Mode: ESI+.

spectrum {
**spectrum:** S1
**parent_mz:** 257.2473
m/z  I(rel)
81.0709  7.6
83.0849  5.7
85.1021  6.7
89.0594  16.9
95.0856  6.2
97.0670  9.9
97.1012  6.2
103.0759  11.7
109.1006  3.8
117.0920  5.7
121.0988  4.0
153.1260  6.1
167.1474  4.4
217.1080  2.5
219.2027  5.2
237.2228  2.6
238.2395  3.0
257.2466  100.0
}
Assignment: Ion formula C16H33O2+; adduct and structure open. Retention 7.5 min.

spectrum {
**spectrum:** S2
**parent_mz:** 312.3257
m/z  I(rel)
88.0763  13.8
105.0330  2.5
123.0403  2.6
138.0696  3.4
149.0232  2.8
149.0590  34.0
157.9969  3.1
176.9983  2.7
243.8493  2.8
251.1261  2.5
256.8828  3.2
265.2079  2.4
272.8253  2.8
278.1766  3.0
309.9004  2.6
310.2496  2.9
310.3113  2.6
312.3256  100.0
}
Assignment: Tentative composition C20H42NO+. This scan alone may not settle the call. Retention 7.9 min.

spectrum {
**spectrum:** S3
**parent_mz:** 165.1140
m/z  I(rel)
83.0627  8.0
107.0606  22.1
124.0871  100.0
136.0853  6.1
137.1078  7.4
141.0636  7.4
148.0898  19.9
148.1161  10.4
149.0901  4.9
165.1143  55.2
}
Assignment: Tentative composition C8H13N4+. This scan alone may not settle the call. Confidence 0.58. Retention 7.5 min.
Annotated peaks: 107.0606 C6H7N2+ loss of C2H6N2; 124.0871 C6H10N3+ loss of C2H3N; 165.1143 precursor

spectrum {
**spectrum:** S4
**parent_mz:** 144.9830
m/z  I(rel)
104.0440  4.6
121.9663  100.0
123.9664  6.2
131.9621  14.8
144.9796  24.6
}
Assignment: Tentative composition C5H2N2NaS+. This spectrum alone may not be enough to confirm it. Some main peaks are unassigned, so the spectrum may be mixed. Retention 7.8 min.

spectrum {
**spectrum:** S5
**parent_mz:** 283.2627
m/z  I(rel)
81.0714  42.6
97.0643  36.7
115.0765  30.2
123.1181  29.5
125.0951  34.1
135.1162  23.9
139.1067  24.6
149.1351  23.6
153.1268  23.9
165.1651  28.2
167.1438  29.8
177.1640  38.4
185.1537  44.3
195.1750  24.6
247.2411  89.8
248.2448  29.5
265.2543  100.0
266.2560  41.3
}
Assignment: Likely formula C18H34O2 ([M+H]+, ion C18H35O2+). Confidence 0.88. Retention 7.6 min.
Annotated peaks: 97.0643 C6H9O+ loss of C12H26O; 115.0765 C6H11O2+ loss of C12H24; 123.1181 C9H15+ loss of C9H20O2; 125.0951 C8H13O+ loss of C10H22O; 135.1162 C10H15+ loss of C8H20O2; 153.1268 C10H17O+ loss of C8H18O; 165.1651 C12H21+ loss of C6H14O2; 167.1438 C11H19O+ loss of C7H16O; 185.1537 C11H21O2+ loss of C7H14; 195.1750 C13H23O+ loss of C5H12O; 247.2411 C18H31+ loss of 2 H2O; 265.2543 C18H33O+ loss of H2O

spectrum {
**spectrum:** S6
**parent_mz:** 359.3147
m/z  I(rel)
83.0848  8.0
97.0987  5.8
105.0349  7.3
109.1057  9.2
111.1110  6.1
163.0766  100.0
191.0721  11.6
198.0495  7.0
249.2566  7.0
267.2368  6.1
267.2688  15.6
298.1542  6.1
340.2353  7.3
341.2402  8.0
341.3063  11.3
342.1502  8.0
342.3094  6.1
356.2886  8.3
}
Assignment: Tentative composition C21H43O4+. Retention 7.7 min.

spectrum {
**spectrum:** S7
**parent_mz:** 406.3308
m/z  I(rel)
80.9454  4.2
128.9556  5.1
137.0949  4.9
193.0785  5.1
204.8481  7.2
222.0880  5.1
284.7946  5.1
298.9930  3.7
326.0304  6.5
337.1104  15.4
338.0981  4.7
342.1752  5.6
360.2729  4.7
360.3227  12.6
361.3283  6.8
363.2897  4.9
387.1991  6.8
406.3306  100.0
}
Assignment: Tentative composition C25H44NO3+. This scan alone may not settle the call. Retention 7.6 min.

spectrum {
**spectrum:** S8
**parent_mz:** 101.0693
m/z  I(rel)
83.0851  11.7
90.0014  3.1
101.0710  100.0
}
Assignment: Tentative composition C4H9N2O+. Retention 7.9 min.

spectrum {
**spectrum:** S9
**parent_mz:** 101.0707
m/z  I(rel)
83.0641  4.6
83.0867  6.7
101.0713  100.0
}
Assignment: Tentative composition C4H9N2O+. This scan alone may not settle the call. Retention 7.3 min.

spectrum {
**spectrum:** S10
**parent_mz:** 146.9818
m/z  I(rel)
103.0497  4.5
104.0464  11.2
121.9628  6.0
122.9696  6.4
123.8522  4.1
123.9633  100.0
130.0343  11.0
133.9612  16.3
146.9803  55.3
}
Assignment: Reads as inorganic or metal-containing ion. Confidence 0.80. Retention 7.8 min.

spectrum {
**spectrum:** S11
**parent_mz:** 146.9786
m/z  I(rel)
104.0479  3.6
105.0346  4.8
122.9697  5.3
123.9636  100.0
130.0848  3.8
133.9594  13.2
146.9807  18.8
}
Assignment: Reads as inorganic or metal-containing ion. Confidence 0.80. Retention 7.7 min.

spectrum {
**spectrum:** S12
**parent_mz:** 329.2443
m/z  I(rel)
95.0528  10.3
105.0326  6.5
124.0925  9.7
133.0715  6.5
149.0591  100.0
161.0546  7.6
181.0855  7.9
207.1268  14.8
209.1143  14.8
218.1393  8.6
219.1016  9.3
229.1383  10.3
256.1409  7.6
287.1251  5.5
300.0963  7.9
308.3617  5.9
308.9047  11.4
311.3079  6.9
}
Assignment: Ion formula C20H34NaO2+; adduct and structure open. Another ion of the same compound would help confirm this. Retention 7.4 min.

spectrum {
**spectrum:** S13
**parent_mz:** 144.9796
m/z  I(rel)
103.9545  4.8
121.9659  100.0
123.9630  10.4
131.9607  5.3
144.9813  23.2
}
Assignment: Reads as inorganic or metal-containing ion. Confidence 0.80. Retention 8.0 min.

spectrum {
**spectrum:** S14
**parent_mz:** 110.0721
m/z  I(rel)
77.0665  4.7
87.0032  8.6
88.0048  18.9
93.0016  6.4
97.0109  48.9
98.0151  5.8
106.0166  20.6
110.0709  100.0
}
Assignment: Likely formula C5H7N3 ([M+H]+, ion C5H8N3+). Retention 8.0 min.

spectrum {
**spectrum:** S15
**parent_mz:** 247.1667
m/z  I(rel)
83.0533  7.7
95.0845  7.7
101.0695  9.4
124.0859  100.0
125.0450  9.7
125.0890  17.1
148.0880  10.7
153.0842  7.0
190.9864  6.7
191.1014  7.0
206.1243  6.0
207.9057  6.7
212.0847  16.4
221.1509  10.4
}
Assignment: Tentative composition C12H19N6+. This scan alone may not settle the call. Confidence 0.77. Retention 7.7 min.
Annotated peaks: 95.0845 C7H11+ loss of C5H8N6; 124.0859 C6H10N3+ loss of C6H9N3; 148.0880 C8H10N3+ loss of C4H9N3; 221.1509 C10H17N6+ loss of C2H2

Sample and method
Organism: Homo sapiens
MS platform: impact
Preparation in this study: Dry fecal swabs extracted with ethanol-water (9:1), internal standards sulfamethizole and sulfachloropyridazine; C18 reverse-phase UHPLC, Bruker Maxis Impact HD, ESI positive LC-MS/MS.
Sample: material: feces; clinical group: healthy; extract: ethanol-water (9:1); time: day 6; method: C18 reverse phase, ESI positive, Maxis Impact HD
Title: Malawi Legume Study
Keywords: Stool, metabolomics
Repository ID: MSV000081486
